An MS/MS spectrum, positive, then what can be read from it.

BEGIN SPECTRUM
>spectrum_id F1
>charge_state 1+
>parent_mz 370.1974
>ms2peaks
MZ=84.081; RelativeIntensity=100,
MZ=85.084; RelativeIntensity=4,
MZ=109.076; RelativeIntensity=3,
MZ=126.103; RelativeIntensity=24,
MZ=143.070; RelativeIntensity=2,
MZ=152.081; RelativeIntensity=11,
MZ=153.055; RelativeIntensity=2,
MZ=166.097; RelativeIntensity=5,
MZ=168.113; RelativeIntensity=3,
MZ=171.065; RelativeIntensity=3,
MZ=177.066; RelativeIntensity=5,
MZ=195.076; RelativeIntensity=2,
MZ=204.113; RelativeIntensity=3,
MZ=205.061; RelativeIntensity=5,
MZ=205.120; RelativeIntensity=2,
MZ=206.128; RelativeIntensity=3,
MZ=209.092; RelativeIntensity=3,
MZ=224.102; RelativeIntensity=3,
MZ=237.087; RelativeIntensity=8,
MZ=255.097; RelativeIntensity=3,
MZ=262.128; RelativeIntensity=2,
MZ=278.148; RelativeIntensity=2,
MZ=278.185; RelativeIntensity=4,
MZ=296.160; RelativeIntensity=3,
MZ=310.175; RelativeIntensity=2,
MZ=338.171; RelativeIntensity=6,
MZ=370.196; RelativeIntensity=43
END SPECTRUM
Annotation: Small ions: 152.081 C7H10N3O+, 84.081 C5H10N+. Often a marker: 84.081 (lysine or pipecolate immonium); isomers are possible. No formula scored well. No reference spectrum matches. Observed at 2.0 min.

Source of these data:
Organism or sample type: Euphorbiaceae
Mass spectrometer: Q-Exactive Plus
Preparation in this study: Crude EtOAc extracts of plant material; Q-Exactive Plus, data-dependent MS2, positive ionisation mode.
Method: Q-Exactive Plus, ddMS2, positive mode
Setting: New Caledonia
Extract: ethyl acetate
Material: plant crude extract
Title: New Caledonian Euphorbiaceae part1
Accession: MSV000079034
